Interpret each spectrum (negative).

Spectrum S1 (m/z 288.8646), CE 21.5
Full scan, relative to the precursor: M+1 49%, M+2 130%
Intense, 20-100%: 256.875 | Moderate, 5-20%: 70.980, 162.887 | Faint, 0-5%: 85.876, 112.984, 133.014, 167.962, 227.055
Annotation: Likely inorganic or metal-containing ion. A better scan would help confirm this. Estimated probability 0.78. tR 1593 s.

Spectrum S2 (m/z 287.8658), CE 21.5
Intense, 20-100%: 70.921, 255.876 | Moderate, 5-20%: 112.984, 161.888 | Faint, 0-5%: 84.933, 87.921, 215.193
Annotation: Likely inorganic or metal-containing ion. A better scan would help confirm this. Estimated probability 0.78. tR 1593 s.

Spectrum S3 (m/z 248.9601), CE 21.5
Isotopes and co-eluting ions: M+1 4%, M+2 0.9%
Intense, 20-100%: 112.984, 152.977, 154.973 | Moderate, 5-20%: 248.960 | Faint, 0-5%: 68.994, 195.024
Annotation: Likely inorganic or metal-containing ion. Estimated probability 0.80. tR 1593 s.

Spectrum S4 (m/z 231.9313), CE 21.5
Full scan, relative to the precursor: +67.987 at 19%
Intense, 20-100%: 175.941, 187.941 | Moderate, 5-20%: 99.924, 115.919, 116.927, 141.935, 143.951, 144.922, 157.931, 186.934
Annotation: Likely inorganic or metal-containing ion. Estimated probability 0.80. tR 1594 s.

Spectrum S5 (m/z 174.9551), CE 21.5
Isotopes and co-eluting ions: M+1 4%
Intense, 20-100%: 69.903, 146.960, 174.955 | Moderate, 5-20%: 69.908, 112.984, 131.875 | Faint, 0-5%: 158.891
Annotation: Likely inorganic or metal-containing ion. A better scan would help confirm this. Estimated probability 0.78. tR 1594 s.

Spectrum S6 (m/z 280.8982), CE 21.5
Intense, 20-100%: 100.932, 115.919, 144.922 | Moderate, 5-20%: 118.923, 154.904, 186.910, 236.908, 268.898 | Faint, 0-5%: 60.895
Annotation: Likely inorganic or metal-containing ion. Estimated probability 0.80. tR 1594 s.

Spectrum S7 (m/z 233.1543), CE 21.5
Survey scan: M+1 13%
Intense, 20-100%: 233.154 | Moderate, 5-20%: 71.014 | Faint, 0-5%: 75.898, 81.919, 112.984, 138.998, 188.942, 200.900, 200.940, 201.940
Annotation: Likely inorganic or metal-containing ion. A better scan would help confirm this. Estimated probability 0.78. tR 1594 s.

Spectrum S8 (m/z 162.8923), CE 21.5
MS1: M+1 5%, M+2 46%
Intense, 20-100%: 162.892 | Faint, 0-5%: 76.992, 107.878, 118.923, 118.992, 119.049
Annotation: Likely inorganic or metal-containing ion. A better scan would help confirm this. Estimated probability 0.78. tR 1594 s.

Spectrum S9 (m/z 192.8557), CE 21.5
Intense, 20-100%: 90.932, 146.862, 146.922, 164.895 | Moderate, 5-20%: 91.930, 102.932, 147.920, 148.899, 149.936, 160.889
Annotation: Likely inorganic or metal-containing ion. Estimated probability 0.80. The spectrum may be mixed. tR 1594 s.

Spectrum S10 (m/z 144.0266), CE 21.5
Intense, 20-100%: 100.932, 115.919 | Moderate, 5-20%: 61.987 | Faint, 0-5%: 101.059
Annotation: Likely inorganic or metal-containing ion. Estimated probability 0.80. tR 1594 s.

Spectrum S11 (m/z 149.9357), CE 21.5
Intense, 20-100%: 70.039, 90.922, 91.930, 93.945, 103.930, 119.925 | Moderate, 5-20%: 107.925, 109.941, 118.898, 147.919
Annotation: Likely inorganic or metal-containing ion. Estimated probability 0.80. tR 1595 s.

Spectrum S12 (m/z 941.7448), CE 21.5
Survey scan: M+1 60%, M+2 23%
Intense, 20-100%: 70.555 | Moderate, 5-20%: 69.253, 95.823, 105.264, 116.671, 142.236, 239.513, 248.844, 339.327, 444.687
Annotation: Best ion formula, uncertain: C58H101O9-. Much of the strong signal is not assigned to this ion. tR 1595 s.

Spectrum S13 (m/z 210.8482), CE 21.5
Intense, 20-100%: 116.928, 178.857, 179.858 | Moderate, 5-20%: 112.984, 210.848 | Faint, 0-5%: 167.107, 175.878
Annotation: Likely inorganic or metal-containing ion. Estimated probability 0.80. The spectrum may be mixed. tR 1595 s.

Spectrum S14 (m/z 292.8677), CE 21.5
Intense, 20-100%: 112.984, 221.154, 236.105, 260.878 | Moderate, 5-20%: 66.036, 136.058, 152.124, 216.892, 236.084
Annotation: Likely inorganic or metal-containing ion. Estimated probability 0.80. The spectrum may be mixed. tR 1596 s.

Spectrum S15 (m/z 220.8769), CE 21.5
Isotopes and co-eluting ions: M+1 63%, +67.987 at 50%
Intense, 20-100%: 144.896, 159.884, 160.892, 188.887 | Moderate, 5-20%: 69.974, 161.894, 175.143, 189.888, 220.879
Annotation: Likely inorganic or metal-containing ion. Estimated probability 0.80. tR 1597 s.

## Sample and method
Species: Solanum lycopersicum
Acquired on: Thermo Q Exactive Plus Orbitrap
Method: C30 reversed phase, negative mode
Extract: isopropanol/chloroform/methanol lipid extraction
Material: roots
Treatment: control (no waterlogging)
Strain: Moneymaker
Run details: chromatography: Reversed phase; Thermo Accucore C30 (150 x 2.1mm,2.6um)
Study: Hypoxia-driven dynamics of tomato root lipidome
